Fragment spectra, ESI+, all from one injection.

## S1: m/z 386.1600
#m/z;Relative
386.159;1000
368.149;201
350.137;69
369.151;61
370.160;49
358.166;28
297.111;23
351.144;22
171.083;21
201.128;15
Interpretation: Best ion formula, uncertain: C21H24NO6+. RT 6.1 min.

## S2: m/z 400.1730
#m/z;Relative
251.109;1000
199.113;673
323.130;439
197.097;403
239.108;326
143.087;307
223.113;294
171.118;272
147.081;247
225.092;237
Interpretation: Best ion formula, uncertain: C22H26NO6+. RT 6.3 min.

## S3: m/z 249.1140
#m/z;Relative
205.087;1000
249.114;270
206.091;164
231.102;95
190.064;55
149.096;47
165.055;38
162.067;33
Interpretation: Reads as calcium adduct ion (CaC9H20N3ONa+). RT 5.0 min.

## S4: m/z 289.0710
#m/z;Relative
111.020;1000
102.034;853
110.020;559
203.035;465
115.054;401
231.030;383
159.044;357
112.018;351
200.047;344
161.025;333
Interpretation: Best ion formula, uncertain: C15H13O6+. RT 7.7 min.
Assigned peaks: m/z 231.030 C12H7O5+ (loss of C3H6O); m/z 200.047 C12H8O3+•; m/z 159.044 C10H7O2+ (loss of C5H6O4); m/z 115.054 C9H7+ (loss of C6H6O6)

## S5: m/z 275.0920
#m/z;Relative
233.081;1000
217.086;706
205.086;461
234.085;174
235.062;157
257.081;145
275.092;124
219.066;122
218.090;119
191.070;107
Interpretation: Best ion formula, uncertain: C15H15O5+. RT 4.9 min.
Assigned peaks: m/z 275.092 precursor; m/z 257.081 C15H13O4+ (loss of H2O); m/z 233.081 C13H13O4+ (loss of C2H2O); m/z 219.066 C12H11O4+ (loss of C3H4O); m/z 217.086 C13H13O3+ (loss of C2H2O2); m/z 205.086 C12H13O3+ (loss of C3H2O2); m/z 191.070 C11H11O3+ (loss of C4H4O2)

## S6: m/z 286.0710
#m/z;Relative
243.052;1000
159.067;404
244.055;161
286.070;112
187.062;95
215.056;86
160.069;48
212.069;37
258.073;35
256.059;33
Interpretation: Composition C15H12NO5+; not identified further. RT 6.4 min.

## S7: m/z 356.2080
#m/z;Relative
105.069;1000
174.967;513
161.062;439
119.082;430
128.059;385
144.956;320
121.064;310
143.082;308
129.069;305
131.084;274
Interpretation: Best ion formula, uncertain: C18H30NO6+. Much of the strong signal is not assigned to this ion. RT 6.5 min.

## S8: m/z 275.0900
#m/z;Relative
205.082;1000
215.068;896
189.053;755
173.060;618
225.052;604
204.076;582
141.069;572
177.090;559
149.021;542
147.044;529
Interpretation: Best ion formula, uncertain: C15H15O5+. RT 5.4 min.

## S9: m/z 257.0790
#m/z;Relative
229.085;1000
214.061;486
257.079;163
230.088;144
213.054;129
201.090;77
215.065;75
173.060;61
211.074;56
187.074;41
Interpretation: Likely formula C15H12O4 ([M+H]+, ion C15H13O4+). RT 5.8 min.

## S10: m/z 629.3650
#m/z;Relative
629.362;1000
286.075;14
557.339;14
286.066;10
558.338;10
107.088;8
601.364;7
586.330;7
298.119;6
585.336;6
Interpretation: Tentatively fusahexin, CC(C)CC1NC(=O)C(C)NC(=O)C(CC(C)C)NC(=O)C(CC(C)C)NC(=O)C2CCC3OC(C)C(NC1=O)C(=O)N32 or a related isomer (C30H50N6O7, [M+Na]+). Likely class: Carboxylic acids and derivatives. Another ion of the same compound would help confirm this. RT 6.4 min.
Assigned peaks: m/z 629.362 precursor; m/z 585.336 C28H46N6NaO6+ (loss of C2H4O); m/z 558.338 C28H47N4NaO6+•; m/z 298.119 C16H16N3O3+

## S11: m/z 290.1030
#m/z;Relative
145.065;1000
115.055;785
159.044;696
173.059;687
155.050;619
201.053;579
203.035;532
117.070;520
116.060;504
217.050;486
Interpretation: Best ion formula, uncertain: C15H16NO5+. RT 5.1 min.

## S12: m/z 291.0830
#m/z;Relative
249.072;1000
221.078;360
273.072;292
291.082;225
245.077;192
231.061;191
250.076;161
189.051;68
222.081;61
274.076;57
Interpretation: Best ion formula, uncertain: C16H13F2O3+. RT 5.8 min.
Assigned peaks: m/z 291.082 precursor; m/z 273.072 C16H11F2O2+ (loss of H2O); m/z 249.072 C14H11F2O2+ (loss of C2H2O); m/z 245.077 C15H11F2O+ (loss of CH2O2); m/z 231.061 C14H9F2O+ (loss of C2H4O2); m/z 221.078 C13H11F2O+ (loss of C3H2O2); m/z 189.051 C12H7F2+ (loss of C4H6O3)

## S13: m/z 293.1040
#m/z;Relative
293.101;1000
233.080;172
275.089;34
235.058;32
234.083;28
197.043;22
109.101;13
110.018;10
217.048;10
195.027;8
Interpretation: Best ion formula, uncertain: C15H17O6+. A better scan would help confirm this. RT 5.1 min.

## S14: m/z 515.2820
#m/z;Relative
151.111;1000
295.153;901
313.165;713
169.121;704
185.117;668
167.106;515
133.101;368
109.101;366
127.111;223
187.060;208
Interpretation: Best ion formula, uncertain: C26H43O10+. RT 6.7 min.
Assigned peaks: m/z 313.165 C16H25O6+; m/z 187.060 C8H11O5+; m/z 185.117 C10H17O3+; m/z 169.121 C10H17O2+; m/z 167.106 C10H15O2+; m/z 151.111 C10H15O+; m/z 133.101 C10H13+; m/z 109.101 C8H13+

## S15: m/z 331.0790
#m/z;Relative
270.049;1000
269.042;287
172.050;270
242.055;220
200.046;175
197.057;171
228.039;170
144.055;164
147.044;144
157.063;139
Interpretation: Best ion formula, uncertain: C17H15O7+. Much of the strong signal is not assigned to this ion. RT 5.8 min.

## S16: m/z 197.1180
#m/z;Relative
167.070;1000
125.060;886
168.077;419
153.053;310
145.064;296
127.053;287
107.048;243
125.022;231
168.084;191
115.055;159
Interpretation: Best ion formula, uncertain: C11H17O3+. RT 5.1 min.
Assigned peaks: m/z 167.070 C9H11O3+ (loss of C2H6); m/z 127.053 C10H7+ (loss of CH10O3); m/z 125.060 C7H9O2+ (loss of C4H8O); m/z 115.055 C9H7+ (loss of C2H10O3)

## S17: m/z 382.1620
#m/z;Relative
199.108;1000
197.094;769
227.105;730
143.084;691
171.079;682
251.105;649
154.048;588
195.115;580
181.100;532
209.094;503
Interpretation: Best ion formula, uncertain: C22H24NO5+. Another ion of the same compound would help confirm this. RT 6.3 min.

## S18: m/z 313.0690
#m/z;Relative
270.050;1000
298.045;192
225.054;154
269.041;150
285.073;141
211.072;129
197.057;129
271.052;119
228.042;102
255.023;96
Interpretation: Best ion formula, uncertain: C17H13O6+. RT 5.8 min.

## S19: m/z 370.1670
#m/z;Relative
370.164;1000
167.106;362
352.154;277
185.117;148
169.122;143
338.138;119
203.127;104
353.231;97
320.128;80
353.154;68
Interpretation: Best ion formula, uncertain: C21H24NO5+. RT 6.6 min.
Assigned peaks: m/z 370.164 precursor; m/z 352.154 C21H22NO4+ (loss of H2O); m/z 338.138 C20H20NO4+ (loss of CH4O); m/z 320.128 C20H18NO3+ (loss of CH6O2); m/z 185.117 C10H17O3+ (loss of C11H7NO2); m/z 169.122 C10H17O2+; m/z 167.106 C10H15O2+

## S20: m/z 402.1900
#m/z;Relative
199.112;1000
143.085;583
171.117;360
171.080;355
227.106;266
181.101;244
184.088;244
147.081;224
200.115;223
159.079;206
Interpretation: Best ion formula, uncertain: C22H28NO6+. RT 6.1 min.
Assigned peaks: m/z 227.106 C15H15O2+ (loss of C7H13NO4); m/z 199.112 C14H15O+; m/z 184.088 C13H12O+•; m/z 181.101 C14H13+; m/z 171.117 C13H15+; m/z 171.080 C12H11O+; m/z 147.081 C10H11O+; m/z 143.085 C11H11+

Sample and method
Organism listed for the study: Fungus from Brazilian amazon
Mass spectrometer: Xevo G2-S QTof
Study design: Metabolomic profiling of fungal isolates from the Brazilian Amazon. Each run is a different isolate extract, with no designed comparison between conditions.
Method: Xevo G2-S QTof
Setting: Brazilian Amazon
Title: Metabolomic of Fungus from Brazilian amazon
